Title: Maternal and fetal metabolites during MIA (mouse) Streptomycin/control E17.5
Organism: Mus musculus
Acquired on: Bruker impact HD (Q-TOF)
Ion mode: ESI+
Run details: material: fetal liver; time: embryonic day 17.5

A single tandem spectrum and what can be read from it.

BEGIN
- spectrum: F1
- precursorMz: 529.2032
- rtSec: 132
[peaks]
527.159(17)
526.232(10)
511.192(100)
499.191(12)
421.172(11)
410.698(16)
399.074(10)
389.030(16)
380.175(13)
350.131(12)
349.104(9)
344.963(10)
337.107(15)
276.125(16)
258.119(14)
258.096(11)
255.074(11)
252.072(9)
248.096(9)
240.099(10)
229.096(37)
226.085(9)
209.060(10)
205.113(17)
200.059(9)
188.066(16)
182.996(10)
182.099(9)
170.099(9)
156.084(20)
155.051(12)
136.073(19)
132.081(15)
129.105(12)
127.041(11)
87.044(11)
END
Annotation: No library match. Formula: undetermined. Losses from the precursor: H2O to 511.192, CH2O to 499.191. By mass alone: 132.081 C9H10N+, 87.044 C4H7O2+.
